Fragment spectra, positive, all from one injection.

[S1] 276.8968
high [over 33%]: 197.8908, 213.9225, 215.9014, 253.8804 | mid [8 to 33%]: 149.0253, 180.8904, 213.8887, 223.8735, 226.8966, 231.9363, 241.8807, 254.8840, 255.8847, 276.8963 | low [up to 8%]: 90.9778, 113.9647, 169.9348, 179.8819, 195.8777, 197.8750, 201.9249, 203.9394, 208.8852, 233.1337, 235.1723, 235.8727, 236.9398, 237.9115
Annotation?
Reads as inorganic or metal-containing ion. Elutes at 8.2 min.

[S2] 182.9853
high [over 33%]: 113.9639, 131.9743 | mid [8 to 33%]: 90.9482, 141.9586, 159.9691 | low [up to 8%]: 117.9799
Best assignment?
Reads as inorganic or metal-containing ion. Elutes at 8.2 min.

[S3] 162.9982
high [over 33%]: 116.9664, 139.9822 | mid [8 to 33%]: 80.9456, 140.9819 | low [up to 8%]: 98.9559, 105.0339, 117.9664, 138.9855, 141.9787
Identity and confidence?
Reads as inorganic or metal-containing ion. Elutes at 8.2 min.

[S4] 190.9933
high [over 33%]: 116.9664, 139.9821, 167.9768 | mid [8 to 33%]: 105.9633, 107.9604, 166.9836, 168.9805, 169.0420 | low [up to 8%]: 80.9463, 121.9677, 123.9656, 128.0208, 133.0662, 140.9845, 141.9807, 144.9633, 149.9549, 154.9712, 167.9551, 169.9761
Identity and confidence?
Reads as inorganic or metal-containing ion. Elutes at 8.2 min.

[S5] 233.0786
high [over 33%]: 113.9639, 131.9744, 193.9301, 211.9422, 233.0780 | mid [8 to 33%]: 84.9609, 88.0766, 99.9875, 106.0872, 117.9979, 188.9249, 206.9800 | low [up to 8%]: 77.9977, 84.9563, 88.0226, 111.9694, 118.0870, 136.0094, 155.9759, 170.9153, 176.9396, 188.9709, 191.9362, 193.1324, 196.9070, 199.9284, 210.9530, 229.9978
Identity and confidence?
Reads as inorganic or metal-containing ion. Elutes at 8.2 min.

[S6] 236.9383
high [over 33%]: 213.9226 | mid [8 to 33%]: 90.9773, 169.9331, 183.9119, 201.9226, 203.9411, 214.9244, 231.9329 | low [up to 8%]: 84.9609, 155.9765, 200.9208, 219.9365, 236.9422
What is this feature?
Reads as inorganic or metal-containing ion. Elutes at 8.2 min.

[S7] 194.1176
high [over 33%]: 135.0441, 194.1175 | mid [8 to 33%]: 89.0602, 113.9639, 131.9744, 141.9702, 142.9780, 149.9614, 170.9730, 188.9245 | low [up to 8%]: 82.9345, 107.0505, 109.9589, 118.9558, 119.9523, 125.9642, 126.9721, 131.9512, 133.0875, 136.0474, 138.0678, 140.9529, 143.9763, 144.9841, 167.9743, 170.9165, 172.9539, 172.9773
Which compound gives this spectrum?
Ion formula probably C11H16NO2+. Elutes at 8.2 min.

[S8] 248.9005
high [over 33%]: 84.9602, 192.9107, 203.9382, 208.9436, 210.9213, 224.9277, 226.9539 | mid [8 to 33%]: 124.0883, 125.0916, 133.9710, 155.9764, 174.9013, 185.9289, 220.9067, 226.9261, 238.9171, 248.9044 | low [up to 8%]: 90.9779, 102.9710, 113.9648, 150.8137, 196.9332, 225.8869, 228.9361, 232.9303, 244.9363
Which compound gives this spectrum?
Reads as inorganic or metal-containing ion. Elutes at 8.2 min.

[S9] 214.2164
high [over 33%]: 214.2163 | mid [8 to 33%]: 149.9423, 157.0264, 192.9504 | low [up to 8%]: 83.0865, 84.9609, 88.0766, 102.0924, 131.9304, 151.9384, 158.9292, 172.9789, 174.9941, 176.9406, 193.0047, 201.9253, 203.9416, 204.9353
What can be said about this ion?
Ion formula probably C13H28NO+. The call may need more than this one scan. Elutes at 8.2 min.

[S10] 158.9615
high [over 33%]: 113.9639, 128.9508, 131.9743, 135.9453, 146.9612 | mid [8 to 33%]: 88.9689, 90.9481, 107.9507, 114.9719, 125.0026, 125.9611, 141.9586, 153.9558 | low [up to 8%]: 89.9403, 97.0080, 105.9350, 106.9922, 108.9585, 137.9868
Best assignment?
Reads as inorganic or metal-containing ion. Elutes at 8.2 min.

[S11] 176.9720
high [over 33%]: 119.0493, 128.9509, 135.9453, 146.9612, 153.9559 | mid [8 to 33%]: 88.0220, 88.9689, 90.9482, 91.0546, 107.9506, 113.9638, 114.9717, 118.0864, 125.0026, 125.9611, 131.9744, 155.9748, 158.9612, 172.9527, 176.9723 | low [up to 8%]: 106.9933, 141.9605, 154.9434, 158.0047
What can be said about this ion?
Reads as inorganic or metal-containing ion. Elutes at 8.2 min.

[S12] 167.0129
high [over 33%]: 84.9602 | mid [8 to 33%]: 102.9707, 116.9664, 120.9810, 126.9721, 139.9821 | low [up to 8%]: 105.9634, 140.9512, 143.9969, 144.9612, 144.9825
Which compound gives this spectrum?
Reads as inorganic or metal-containing ion. Elutes at 8.2 min.

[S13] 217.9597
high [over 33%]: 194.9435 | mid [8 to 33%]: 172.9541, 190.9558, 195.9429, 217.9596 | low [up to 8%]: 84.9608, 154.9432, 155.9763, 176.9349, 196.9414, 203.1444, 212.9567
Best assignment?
Reads as inorganic or metal-containing ion. Elutes at 8.2 min.

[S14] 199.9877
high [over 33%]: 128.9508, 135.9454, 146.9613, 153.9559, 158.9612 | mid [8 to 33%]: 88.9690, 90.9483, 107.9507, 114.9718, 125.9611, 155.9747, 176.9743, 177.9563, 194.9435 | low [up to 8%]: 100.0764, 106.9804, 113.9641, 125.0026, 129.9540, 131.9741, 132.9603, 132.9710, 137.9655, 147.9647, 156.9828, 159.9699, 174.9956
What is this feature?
Reads as inorganic or metal-containing ion. Elutes at 8.2 min.

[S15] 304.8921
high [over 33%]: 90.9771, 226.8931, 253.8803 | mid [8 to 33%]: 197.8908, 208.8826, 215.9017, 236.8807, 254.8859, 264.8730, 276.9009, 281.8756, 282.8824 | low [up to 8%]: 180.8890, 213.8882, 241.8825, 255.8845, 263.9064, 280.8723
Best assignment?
Reads as inorganic or metal-containing ion. Elutes at 8.2 min.

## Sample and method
Organism or sample type: Homo sapiens
Acquired on: Q Exactive
Preparation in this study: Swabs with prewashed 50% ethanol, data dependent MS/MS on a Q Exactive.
Material: skin or object surface swab
Extract: 50% ethanol swab
Study: MS Group 4 Person 4.1 through 4.4
